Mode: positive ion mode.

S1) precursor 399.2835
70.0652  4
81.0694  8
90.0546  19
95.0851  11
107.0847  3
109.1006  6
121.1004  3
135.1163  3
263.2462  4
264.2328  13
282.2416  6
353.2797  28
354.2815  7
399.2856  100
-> C21H39N2O5+; most likely C21H38N2O5 as [M+H]+. No structure assigned. Eluted at 437 s.
Assigned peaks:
  70.0652 C4H8N+
  81.0694 C6H9+
  90.0546 C3H8NO2+
  95.0851 C7H11+
  107.0847 C8H11+
  109.1006 C8H13+
  121.1004 C9H13+
  135.1163 C10H15+
  263.2462 C17H31N2+
  264.2328 C17H30NO+
  282.2416 C17H32NO2+
  353.2797 C20H37N2O3+ (loss of CH2O2)
  399.2856 C21H39N2O5+ precursor

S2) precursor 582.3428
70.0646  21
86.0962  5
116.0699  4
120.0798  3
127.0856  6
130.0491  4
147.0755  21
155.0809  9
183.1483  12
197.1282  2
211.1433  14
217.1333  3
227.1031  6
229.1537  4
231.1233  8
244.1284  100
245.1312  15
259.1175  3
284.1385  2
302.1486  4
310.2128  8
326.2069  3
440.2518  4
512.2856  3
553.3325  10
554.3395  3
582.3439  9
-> Small ions: 147.0755 C5H11N2O3+, 70.0646 C4H8N+. Commonly read as 70.0646 (proline immonium), though other structures fit. Formula: undetermined. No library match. Eluted at 431 s.

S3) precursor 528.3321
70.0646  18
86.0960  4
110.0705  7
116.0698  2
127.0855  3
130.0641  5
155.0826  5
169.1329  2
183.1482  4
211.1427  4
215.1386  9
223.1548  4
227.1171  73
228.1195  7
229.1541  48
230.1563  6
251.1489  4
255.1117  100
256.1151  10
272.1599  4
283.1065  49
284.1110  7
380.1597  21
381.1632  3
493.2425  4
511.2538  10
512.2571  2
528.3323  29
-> Small ions: 130.0641 C9H8N+, 110.0705 C5H8N3+, 70.0646 C4H8N+. Commonly read as 70.0646 (proline immonium), though other structures fit. Formula: undetermined. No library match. Eluted at 418 s.

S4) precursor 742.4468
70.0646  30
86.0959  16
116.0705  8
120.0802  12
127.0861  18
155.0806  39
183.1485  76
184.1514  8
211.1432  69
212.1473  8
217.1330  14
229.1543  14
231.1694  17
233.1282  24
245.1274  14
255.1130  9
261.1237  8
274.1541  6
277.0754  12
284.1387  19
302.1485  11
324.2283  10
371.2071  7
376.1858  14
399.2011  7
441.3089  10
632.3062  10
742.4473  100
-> [M+H]+ of C38H59N7O8; a weak lead is CCC(C)C(NC(=O)C1CCCN1C(=O)C(Cc1ccccc1)NC(=O)C1CCCN1C(=O)CN)C(=O)NC(CC(C)C)C(=O)NC(C(=O)O)C(C)C or something close to it. Eluted at 416 s.
Chance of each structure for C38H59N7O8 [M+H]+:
  CCC(C)C(NC(=O)C(NC(=O)C1CCCN1C(=O)C(Cc1ccccc1)NC(=O)C1CCCN1C(=O)CN)C(C)CC)C(=O)NC(C(=O)O)C(C)C 27%
  CCC(C)C(NC(=O)C1CCCN1C(=O)C(Cc1ccccc1)NC(=O)C1CCCN1C(=O)CN)C(=O)NC(CC(C)C)C(=O)NC(C(=O)O)C(C)C 10%
  none of these 63%
Assigned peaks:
  70.0646 C4H8N+
  86.0959 C5H12N+
  116.0705 C5H10NO2+
  120.0802 C8H10N+
  127.0861 C6H11N2O+
  155.0806 C7H11N2O2+
  211.1432 C11H19N2O2+
  217.1330 C13H17N2O+
  231.1694 C11H23N2O3+
  233.1282 C13H17N2O2+
  245.1274 C14H17N2O2+
  255.1130 C15H15N2O2+
  261.1237 C14H17N2O3+
  274.1541 C15H20N3O2+
  284.1387 C16H18N3O2+
  302.1485 C16H20N3O3+
  441.3089 C27H41N2O3+
  742.4473 C38H60N7O8+ precursor

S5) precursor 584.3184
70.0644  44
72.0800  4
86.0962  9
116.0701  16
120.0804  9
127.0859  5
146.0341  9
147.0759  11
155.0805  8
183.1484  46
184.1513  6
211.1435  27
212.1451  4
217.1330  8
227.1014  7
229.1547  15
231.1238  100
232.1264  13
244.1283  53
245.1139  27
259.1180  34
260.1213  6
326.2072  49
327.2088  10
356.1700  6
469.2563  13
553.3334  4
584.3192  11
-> Small ions: 120.0804 C8H10N+, 116.0701 C5H10NO2+, 86.0962 C5H12N+, 70.0644 C4H8N+. Commonly read as 70.0644 (proline immonium), though other structures fit. Formula: undetermined. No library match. Eluted at 426 s.

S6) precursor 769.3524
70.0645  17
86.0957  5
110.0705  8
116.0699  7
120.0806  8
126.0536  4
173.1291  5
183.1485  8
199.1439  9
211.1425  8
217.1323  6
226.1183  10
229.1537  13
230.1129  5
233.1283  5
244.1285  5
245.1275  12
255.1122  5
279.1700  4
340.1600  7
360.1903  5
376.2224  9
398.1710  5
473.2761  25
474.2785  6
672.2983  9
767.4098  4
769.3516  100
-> C39H50N6NaO9+; most likely C39H50N6O9 as [M+Na]+. No structure assigned. A better scan would help confirm this. Eluted at 419 s.
Assigned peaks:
  70.0645 C4H8N+
  86.0957 C5H12N+
  110.0705 C5H8N3+
  116.0699 C5H10NO2+
  120.0806 C8H10N+
  126.0536 C6H8NO2+
  211.1425 C11H19N2O2+
  217.1323 C13H17N2O+
  245.1275 C14H17N2O2+
  769.3516 C39H50N6NaO9+ precursor

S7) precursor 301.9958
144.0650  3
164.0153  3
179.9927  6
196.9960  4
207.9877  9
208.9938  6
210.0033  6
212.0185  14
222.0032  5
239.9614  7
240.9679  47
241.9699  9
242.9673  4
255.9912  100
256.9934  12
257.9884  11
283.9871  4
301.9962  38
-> Likely metal adduct ion. Eluted at 416 s.

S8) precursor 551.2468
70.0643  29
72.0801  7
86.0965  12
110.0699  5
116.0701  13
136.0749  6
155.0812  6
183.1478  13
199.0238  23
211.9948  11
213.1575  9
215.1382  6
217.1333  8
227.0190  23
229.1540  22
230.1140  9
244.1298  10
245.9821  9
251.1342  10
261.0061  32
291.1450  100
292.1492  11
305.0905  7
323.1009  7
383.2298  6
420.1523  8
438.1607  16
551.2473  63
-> C27H36N4NaO7+; most likely C27H36N4O7 as [M+Na]+. No structure assigned. A better scan would help confirm this. Eluted at 426 s.
Assigned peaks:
  70.0643 C4H8N+
  72.0801 C4H10N+
  86.0965 C5H12N+
  116.0701 C5H10NO2+
  136.0749 C8H10NO+
  155.0812 C7H11N2O2+
  215.1382 C10H19N2O3+
  217.1333 C13H17N2O+
  420.1523 C21H23N3NaO5+
  438.1607 C21H25N3NaO6+
  551.2473 C27H36N4NaO7+ precursor

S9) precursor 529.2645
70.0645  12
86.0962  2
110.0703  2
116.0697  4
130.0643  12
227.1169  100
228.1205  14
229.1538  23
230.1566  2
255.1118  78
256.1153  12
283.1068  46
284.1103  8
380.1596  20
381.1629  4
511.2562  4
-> Best ion formula, uncertain: C27H37N4O7+. This ion alone may not settle the call. Eluted at 427 s.
Assigned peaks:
  70.0645 C4H8N+
  130.0643 C9H8N+
  227.1169 C14H15N2O+
  255.1118 C15H15N2O2+
  283.1068 C16H15N2O3+
  380.1596 C21H22N3O4+
  511.2562 C27H35N4O6+ (loss of H2O)

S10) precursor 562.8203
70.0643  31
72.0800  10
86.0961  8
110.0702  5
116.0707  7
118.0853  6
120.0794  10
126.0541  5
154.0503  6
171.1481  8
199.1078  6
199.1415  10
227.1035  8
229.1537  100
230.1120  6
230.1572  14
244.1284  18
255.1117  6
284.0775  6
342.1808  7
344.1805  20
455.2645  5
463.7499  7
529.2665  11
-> Small ions: 118.0853 C5H12NO2+, 116.0707 C5H10NO2+, 110.0702 C5H8N3+, 86.0961 C5H12N+, 72.0800 C4H10N+, 70.0643 C4H8N+. Commonly read as 70.0643 (proline immonium), though other structures fit. Formula: undetermined. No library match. Eluted at 419 s.

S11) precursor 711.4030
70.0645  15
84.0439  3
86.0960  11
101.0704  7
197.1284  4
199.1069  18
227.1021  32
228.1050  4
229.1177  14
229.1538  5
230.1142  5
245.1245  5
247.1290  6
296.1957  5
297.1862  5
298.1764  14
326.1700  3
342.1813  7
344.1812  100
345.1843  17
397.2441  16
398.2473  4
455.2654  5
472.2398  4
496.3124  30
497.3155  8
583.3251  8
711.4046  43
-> Small ions: 101.0704 C4H9N2O+, 86.0960 C5H12N+, 70.0645 C4H8N+. Commonly read as 70.0645 (proline immonium), though other structures fit. Formula: undetermined. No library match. Eluted at 435 s.

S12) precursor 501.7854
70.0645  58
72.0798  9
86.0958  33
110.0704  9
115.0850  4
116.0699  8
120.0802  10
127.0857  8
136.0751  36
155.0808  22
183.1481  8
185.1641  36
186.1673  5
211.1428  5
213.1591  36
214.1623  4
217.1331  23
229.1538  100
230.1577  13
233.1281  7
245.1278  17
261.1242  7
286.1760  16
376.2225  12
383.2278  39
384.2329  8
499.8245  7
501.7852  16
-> Small ions: 120.0802 C8H10N+, 116.0699 C5H10NO2+, 110.0704 C5H8N3+, 86.0958 C5H12N+, 72.0798 C4H10N+, 70.0645 C4H8N+. Commonly read as 86.0958 (leucine or isoleucine immonium), 70.0645 (proline immonium), though other structures fit. Formula: undetermined. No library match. Eluted at 423 s.

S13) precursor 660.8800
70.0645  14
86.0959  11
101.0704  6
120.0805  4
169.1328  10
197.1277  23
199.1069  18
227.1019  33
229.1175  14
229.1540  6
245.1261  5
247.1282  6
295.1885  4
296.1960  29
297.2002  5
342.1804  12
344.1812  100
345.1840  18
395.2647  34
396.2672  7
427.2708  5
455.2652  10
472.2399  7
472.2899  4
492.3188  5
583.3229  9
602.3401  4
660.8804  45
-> Small ions: 101.0704 C4H9N2O+, 86.0959 C5H12N+, 70.0645 C4H8N+. Formula: undetermined. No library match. Eluted at 436 s.

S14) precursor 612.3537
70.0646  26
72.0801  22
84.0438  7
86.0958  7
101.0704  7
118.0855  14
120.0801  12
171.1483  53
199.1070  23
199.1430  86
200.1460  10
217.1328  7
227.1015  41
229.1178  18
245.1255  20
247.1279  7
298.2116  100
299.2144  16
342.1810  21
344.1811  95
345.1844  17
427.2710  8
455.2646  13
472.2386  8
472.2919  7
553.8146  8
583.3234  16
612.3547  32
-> Small ions: 120.0801 C8H10N+, 118.0855 C5H12NO2+, 101.0704 C4H9N2O+, 86.0958 C5H12N+, 84.0438 C4H6NO+, 72.0801 C4H10N+, 70.0646 C4H8N+. Commonly read as 70.0646 (proline immonium), though other structures fit. Formula: undetermined. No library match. Eluted at 424 s.

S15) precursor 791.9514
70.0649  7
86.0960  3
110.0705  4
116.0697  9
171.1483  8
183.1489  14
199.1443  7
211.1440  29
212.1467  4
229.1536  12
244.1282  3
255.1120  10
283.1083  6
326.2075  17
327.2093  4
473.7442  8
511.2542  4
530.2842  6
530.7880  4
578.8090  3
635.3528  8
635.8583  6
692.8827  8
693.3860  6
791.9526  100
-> Small ions: 116.0697 C5H10NO2+, 110.0705 C5H8N3+, 86.0960 C5H12N+, 70.0649 C4H8N+. Commonly read as 70.0649 (proline immonium), though other structures fit. Formula: undetermined. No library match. Eluted at 429 s.

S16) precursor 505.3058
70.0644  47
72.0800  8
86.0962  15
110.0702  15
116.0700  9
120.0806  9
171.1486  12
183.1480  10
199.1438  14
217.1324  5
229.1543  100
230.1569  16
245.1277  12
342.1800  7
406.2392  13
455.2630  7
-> Small ions: 120.0806 C8H10N+, 116.0700 C5H10NO2+, 110.0702 C5H8N3+, 86.0962 C5H12N+, 72.0800 C4H10N+, 70.0644 C4H8N+. Commonly read as 110.0702 (histidine immonium), 70.0644 (proline immonium), though other structures fit. Formula: undetermined. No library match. Eluted at 428 s.

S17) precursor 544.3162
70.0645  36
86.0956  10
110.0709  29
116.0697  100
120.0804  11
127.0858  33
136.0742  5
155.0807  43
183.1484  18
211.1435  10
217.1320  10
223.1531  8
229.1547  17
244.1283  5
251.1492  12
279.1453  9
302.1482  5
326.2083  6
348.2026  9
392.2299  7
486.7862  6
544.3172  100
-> Small ions: 120.0804 C8H10N+, 116.0697 C5H10NO2+, 86.0956 C5H12N+, 70.0645 C4H8N+. Commonly read as 70.0645 (proline immonium), though other structures fit. Formula: undetermined. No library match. Eluted at 432 s.

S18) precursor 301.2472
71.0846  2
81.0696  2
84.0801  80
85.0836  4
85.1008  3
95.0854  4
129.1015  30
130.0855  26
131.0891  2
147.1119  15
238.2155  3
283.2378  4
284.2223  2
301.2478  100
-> [M+H]+ of C16H32N2O3; best candidate, uncertain: Lys-C10:0, CCCCCCCCCC(=O)NC(CCCCN)C(=O)O. Eluted at 422 s.
Chance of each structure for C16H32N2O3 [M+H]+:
  Lys-C10:0, CCCCCCCCCC(=O)NC(CCCCN)C(=O)O 66%
  none of these 34%
Assigned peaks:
  84.0801 C5H10N+
  95.0854 C7H11+
  129.1015 C6H13N2O+
  130.0855 C6H12NO2+
  147.1119 C6H15N2O2+
  283.2378 C16H31N2O2+ (loss of H2O)
  301.2478 C16H33N2O3+ precursor

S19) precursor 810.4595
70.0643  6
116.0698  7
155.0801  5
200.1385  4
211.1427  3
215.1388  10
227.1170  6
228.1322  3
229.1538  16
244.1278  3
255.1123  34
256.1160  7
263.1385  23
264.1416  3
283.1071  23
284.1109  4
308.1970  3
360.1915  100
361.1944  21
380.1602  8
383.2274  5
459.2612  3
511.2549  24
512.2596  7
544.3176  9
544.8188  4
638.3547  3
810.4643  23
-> Small ions: 116.0698 C5H10NO2+, 70.0643 C4H8N+. Formula: undetermined. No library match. Eluted at 429 s.

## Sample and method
Source: Burkholderia
MS platform: impact
Sample: strain: Burkholderia cenocepacia C5424; medium: LB; extract: solid-phase extraction; time: 48 h
Title: Burkholderia trimethoprim LB
Repository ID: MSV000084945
